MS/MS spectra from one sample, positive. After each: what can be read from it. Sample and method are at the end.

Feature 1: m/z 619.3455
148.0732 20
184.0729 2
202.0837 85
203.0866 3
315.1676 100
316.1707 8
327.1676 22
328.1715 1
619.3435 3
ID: [M+Na]+ of C33H48N4O6, probably Stercobilinogen, CCC1C(=O)NC(Cc2[nH]c(Cc3[nH]c(CC4NC(=O)C(C)C4CC)c(C)c3CCC(=O)O)c(CCC(=O)O)c2C)C1C. RT = 309 s.
Fragment ions: 148.0732 C7H11NNaO+; 202.0837 C10H13NNaO2+; 619.3435 precursor
Possible structures for C33H48N4O6 [M+Na]+ (probability): Stercobilinogen, CCC1C(=O)NC(Cc2[nH]c(Cc3[nH]c(CC4NC(=O)C(C)C4CC)c(C)c3CCC(=O)O)c(CCC(=O)O)c2C)C1C 77%; other 23%

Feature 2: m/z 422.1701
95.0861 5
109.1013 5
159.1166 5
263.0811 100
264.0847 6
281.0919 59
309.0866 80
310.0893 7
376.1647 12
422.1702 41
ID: C23H24N3O5+; most likely C23H23N3O5 as [M+H]+. No structure assigned. RT = 311 s.
Fragment ions: 95.0861 C7H11+; 109.1013 C8H13+; 159.1166 C12H15+; 263.0811 C16H11N2O2+; 281.0919 C16H13N2O3+; 309.0866 C17H13N2O4+; 376.1647 C22H22N3O3+; 422.1702 precursor

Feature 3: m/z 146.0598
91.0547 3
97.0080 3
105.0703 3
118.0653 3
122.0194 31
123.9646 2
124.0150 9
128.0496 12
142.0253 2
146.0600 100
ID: Composition C9H8NO+; not identified further. RT = 313 s

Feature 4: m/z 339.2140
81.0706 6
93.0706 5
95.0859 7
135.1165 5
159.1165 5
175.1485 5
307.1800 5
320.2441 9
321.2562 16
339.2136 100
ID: By mass alone: 159.1165 C12H15+, 135.1165 C10H15+, 95.0859 C7H11+, 93.0706 C7H9+, 81.0706 C6H9+. RT = 313 s

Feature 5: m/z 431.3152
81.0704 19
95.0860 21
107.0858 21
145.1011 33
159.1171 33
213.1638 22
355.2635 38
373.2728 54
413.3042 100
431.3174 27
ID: Tentatively CC(CCC(=O)OCCCO)C1CCC2C3C(O)C(O)C4CC(O)CCC4(C)C3CCC12C or a related isomer (C27H46O6, [M+H-2H2O]+). RT = 313 s.
Fragment ions: 81.0704 C6H9+; 95.0860 C7H11+; 107.0858 C8H11+; 145.1011 C11H13+; 159.1171 C12H15+; 213.1638 C16H21+; 355.2635 C24H35O2+; 373.2728 C24H37O3+; 413.3042 C27H41O3+; 431.3174 precursor
Possible structures for C27H46O6 [M+H-2H2O]+ (probability): CC(CCC(=O)OCCCO)C1CCC2C3C(O)C(O)C4CC(O)CCC4(C)C3CCC12C 13%; other 87%

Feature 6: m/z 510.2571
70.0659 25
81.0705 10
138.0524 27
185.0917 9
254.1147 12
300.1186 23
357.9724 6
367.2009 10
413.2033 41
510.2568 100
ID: C26H37N3NaO6+; most likely C26H37N3O6 as [M+Na]+. No structure assigned. RT = 313 s.
Fragment ions: 70.0659 C4H8N+; 81.0705 C6H9+; 138.0524 C5H9NNaO2+; 185.0917 C8H13N2O3+; 300.1186 C12H18N3O6+; 510.2568 precursor

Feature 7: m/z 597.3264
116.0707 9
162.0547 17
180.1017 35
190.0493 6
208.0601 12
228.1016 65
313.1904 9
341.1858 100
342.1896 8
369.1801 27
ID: By mass alone: 116.0707 C5H10NO2+. RT = 313 s

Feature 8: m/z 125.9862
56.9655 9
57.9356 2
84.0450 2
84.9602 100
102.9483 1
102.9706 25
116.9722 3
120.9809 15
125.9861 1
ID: Probably not a sample metabolite as such: calcium adduct ion, CaC3H4NO2+. RT = 314 s

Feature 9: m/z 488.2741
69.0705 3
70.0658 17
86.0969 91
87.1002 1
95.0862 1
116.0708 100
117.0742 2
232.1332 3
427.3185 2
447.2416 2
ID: Ion formula probably C26H38N3O6+. RT = 314 s.
Fragment ions: 70.0658 C4H8N+; 86.0969 C5H12N+; 116.0708 C5H10NO2+

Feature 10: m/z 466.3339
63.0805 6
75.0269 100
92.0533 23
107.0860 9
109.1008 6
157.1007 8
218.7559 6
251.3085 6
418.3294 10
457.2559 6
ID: Tentatively CSCCNC(=O)CCC(C)C1CCC2C3C(O)CC4CC(O)CCC4(C)C3CCC12C or a related isomer (C27H47NO3S, [M+H]+). Class: Steroids and steroid derivatives. This scan alone may not settle the call. RT = 316 s.
Fragment ions: 75.0269 C3H7S+; 92.0533 C3H10NS+; 107.0860 C8H11+; 109.1008 C8H13+; 157.1007 C12H13+
Possible structures for C27H47NO3S [M+H]+ (probability): CSCCNC(=O)CCC(C)C1CCC2C3C(O)CC4CC(O)CCC4(C)C3CCC12C 18%; CSCCNC(=O)CCC(C)C1CCC2C3CCC4CC(O)CCC4(C)C3CC(O)C12C 7%; CSCCNC(=O)CCC(C)C1CCC2C3CC(O)C4CC(O)CCC4(C)C3CCC12C (in silico) 4%; other 71%

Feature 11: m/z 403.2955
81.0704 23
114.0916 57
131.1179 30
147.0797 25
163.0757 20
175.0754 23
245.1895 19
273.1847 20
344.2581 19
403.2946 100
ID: Ion formula probably C24H39N2O3+. RT = 317 s.
Fragment ions: 81.0704 C6H9+; 114.0916 C6H12NO+; 131.1179 C6H15N2O+; 147.0797 C10H11O+; 163.0757 C10H11O2+; 175.0754 C11H11O2+; 245.1895 C17H25O+; 273.1847 C18H25O2+; 344.2581 C22H34NO2+; 403.2946 precursor

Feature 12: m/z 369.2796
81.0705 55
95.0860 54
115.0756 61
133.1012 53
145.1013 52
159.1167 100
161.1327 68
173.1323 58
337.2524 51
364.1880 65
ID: C25H37O2+; most likely C25H40O4 as [M+H-2H2O]+. No structure assigned. Class: Steroids and steroid derivatives. RT = 317 s.
Fragment ions: 81.0705 C6H9+; 95.0860 C7H11+; 115.0756 C6H11O2+; 133.1012 C10H13+; 145.1013 C11H13+; 159.1167 C12H15+; 161.1327 C12H17+; 173.1323 C13H17+; 337.2524 C24H33O+

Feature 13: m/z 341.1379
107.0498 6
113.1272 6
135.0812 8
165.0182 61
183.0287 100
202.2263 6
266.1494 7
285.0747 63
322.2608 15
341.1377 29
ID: Likely 6-Prenylnaringenin, CC(C)=CCc1c(O)cc2c(c1O)C(=O)CC(c1ccc(O)cc1)O2 or a close isomer (C20H20O5, [M+H]+). Class: Flavonoids. RT = 319 s.
Fragment ions: 107.0498 C7H7O+; 135.0812 C9H11O+; 165.0182 C8H5O4+; 183.0287 C8H7O5+; 341.1377 precursor
Possible structures for C20H20O5 [M+H]+ (probability): 8-Prenylnaringenin, CC(C)=CCc1c(O)cc(O)c2c1OC(c1ccc(O)cc1)CC2=O 30%; 6-Prenylnaringenin, CC(C)=CCc1c(O)cc2c(c1O)C(=O)CC(c1ccc(O)cc1)O2 21%; other 49%

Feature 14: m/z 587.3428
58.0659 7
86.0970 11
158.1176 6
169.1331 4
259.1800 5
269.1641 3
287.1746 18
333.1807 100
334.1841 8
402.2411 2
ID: By mass alone: 158.1176 C8H16NO2+, 86.0970 C5H12N+. RT = 322 s

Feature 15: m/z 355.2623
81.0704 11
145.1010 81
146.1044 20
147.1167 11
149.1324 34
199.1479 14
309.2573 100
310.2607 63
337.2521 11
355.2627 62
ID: [M+H-2H2O]+ of C24H38O4, probably 12-Ketolithocholic acid, CC(CCC(=O)O)C1CCC2C3CCC4CC(O)CCC4(C)C3CC(=O)C12C. RT = 325 s.
Fragment ions: 81.0704 C6H9+; 145.1010 C11H13+; 147.1167 C11H15+; 149.1324 C11H17+; 199.1479 C15H19+; 309.2573 C23H33+; 337.2521 C24H33O+; 355.2627 precursor
Possible structures for C24H38O4 [M+H-2H2O]+ (probability): 12-Ketolithocholic acid, CC(CCC(=O)O)C1CCC2C3CCC4CC(O)CCC4(C)C3CC(=O)C12C 71%; other 29%

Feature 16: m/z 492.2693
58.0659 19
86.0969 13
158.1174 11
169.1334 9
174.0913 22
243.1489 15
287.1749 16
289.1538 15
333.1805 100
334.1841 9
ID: Ion formula probably C25H38N3O7+. RT = 325 s.
Fragment ions: 58.0659 C3H8N+; 86.0969 C5H12N+; 158.1174 C8H16NO2+; 169.1334 C9H17N2O+; 174.0913 C11H12NO+; 243.1489 C15H19N2O+; 287.1749 C17H23N2O2+; 333.1805 C18H25N2O4+

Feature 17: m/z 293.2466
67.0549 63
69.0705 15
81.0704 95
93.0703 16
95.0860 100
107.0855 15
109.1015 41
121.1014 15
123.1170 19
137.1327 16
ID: A weak lead: FA 18:3 methyl ester, C19H32O2, [M+H]+. RT = 325 s.
Fragment ions: 67.0549 C5H7+; 69.0705 C5H9+; 81.0704 C6H9+; 93.0703 C7H9+; 95.0860 C7H11+; 107.0855 C8H11+; 109.1015 C8H13+; 121.1014 C9H13+; 123.1170 C9H15+; 137.1327 C10H17+

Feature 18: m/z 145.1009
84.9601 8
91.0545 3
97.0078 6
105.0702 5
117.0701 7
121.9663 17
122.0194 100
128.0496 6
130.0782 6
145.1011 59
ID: Ion formula probably C11H13+. Possibly formed in the source. Much of the strong signal is not assigned to this ion. RT = 327 s

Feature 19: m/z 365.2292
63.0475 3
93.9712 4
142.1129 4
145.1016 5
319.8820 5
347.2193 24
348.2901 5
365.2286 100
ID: Ion formula probably C19H34NaO5+. RT = 328 s.
Fragment ions: 145.1016 C11H13+; 347.2193 C19H32NaO4+; 365.2286 precursor

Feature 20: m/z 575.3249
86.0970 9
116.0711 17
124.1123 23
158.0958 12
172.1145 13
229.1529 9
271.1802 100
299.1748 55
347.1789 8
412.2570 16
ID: By mass alone: 124.1123 C8H14N+, 116.0711 C5H10NO2+, 86.0970 C5H12N+. RT = 329 s

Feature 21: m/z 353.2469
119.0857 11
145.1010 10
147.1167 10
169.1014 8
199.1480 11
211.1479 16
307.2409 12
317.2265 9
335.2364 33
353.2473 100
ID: C24H33O2+; most likely C24H36O4 as [M+H-2H2O]+. No structure assigned. Class: Steroids and steroid derivatives. RT = 330 s.
Fragment ions: 119.0857 C9H11+; 145.1010 C11H13+; 147.1167 C11H15+; 169.1014 C13H13+; 199.1480 C15H19+; 211.1479 C16H19+; 317.2265 C24H29+; 335.2364 C24H31O+; 353.2473 precursor
Possible structures (probability): 3,12-Diketocholanic acid, CC(CCC(=O)O)C1CCC2C3CCC4CC(=O)CCC4(C)C3CC(=O)C12C as [M+H-2H2O]+ 46%; 3-Oxo-5beta-chola-8(14),11-dien-24-oic Acid, CC(CCC(=O)O)C1CCC2=C3CCC4CC(=O)CCC4(C)C3C=CC21C as [M+H-H2O]+ 6%; 7,12-Dioxo-5beta-cholan-24-oic acid, CC(CCC(=O)O)C1CCC2C3C(=O)CC4CCCCC4(C)C3CC(=O)C12C as [M+H-2H2O]+ 3%; other 45%

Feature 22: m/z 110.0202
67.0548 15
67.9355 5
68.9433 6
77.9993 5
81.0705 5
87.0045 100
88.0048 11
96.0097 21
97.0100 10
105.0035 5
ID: Probably not a sample metabolite as such: magnesium adduct ion, MgC2H4N3O+. This scan alone may not settle the call. RT = 334 s

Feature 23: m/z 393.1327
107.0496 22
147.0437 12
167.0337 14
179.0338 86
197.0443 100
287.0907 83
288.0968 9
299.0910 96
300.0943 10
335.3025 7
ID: Tentatively methylphelligrin A, COc1cc2c(c(O)c1Cc1ccccc1O)C(=O)CC(c1ccc(O)cc1)O2 or a related isomer (C23H20O6, [M+H]+). Class: Diarylheptanoids. RT = 335 s.
Fragment ions: 107.0496 C7H7O+; 147.0437 C9H7O2+; 167.0337 C8H7O4+; 179.0338 C9H7O4+; 197.0443 C9H9O5+; 287.0907 C16H15O5+; 299.0910 C17H15O5+
Possible structures for C23H20O6 [M+H]+ (probability): COc1cc(O)c(Cc2ccccc2O)c(O)c1C(=O)C=Cc1ccc(O)cc1 17%; methylphelligrin A, COc1cc2c(c(O)c1Cc1ccccc1O)C(=O)CC(c1ccc(O)cc1)O2 14%; Methylphelligrin B, COc1cc(O)c2c(c1Cc1ccccc1O)OC(c1ccc(O)cc1)CC2=O 11%; COc1cc(O)c(Cc2ccccc2O)c2c1C(=O)CC(c1ccc(O)cc1)O2 (in silico) 10%; other 48%

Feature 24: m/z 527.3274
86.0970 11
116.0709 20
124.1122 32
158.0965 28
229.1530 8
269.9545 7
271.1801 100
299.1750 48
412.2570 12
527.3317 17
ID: By mass alone: 158.0965 C11H12N+, 124.1122 C8H14N+, 116.0709 C5H10NO2+, 86.0970 C5H12N+. RT = 335 s

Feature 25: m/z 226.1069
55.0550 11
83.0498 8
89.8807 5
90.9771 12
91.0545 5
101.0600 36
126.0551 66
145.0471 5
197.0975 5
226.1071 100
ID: Ion formula probably C11H16NO4+. RT = 335 s.
Fragment ions: 55.0550 C4H7+; 83.0498 C5H7O+; 91.0545 C7H7+; 101.0600 C5H9O2+; 126.0551 C6H8NO2+; 226.1071 precursor
Possible structures for C11H15NO4 [M+H]+ (probability): 5-(3-hydroxy-2-methyl-4-oxo-1-pyridinyl)pentanoic acid, Cc1c(O)c(=O)ccn1CCCCC(=O)O 19%; other 81%

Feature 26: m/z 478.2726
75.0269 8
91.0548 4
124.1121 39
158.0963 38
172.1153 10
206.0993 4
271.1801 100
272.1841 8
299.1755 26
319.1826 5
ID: By mass alone: 158.0963 C11H12N+, 124.1121 C8H14N+. Candidate ion formulas, none certain: C25H40N3O4S+ (79% of fragment height). RT = 341 s

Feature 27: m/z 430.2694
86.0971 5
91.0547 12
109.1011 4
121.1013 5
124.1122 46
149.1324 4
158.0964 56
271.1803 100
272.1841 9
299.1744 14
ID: Candidate ion formulas, none certain: C24H36N3O4+ (74% of fragment height). Top candidate: [M+H]+ of C24H35N3O4. If C24H36N3O4+: assigned ions: 271.1803 C17H23N2O+, 158.0964 C11H12N+, 124.1122 C8H14N+, 121.1013 C9H13+, 91.0547 C7H7+, 86.0971 C5H12N+. RT = 342 s

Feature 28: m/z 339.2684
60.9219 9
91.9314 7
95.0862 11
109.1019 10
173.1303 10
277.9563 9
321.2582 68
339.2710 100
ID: Losses from the precursor: H2O to 321.2582. Candidate ion formulas, none certain: C24H35O+ (56% of fragment height). If C24H35O+: assigned ions: 321.2582 C24H33+, 109.1019 C8H13+, 95.0862 C7H11+. RT = 342 s

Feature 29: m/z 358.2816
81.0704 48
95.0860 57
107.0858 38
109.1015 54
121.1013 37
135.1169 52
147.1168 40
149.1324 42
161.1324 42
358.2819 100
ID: By mass alone: 161.1324 C12H17+, 149.1324 C11H17+, 147.1168 C11H15+, 135.1169 C10H15+, 121.1013 C9H13+, 109.1015 C8H13+, 107.0858 C8H11+, 95.0860 C7H11+, 81.0704 C6H9+. RT = 345 s

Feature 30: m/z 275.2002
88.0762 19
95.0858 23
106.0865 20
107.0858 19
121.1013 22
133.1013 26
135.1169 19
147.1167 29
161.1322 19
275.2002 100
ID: By mass alone: 161.1322 C12H17+, 147.1167 C11H15+, 135.1169 C10H15+, 133.1013 C10H13+, 121.1013 C9H13+, 107.0858 C8H11+, 95.0858 C7H11+. RT = 345 s

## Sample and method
Sample origin: Rattus norvegicus
Instrument: Q Exactive
Preparation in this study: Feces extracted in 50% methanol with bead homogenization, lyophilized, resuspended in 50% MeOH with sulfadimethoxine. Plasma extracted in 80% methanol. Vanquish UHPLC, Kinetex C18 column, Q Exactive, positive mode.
Treatment: control diet
Latitude and longitude as deposited: 42.06 N, 87.67 W
Material: feces
Extract: methanol-water methanol-water (1:1)
Method: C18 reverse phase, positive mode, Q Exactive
Time: time point 1
Strain: Sprague Dawley
Project: ONR Primary - Stool and Plasma
Tags: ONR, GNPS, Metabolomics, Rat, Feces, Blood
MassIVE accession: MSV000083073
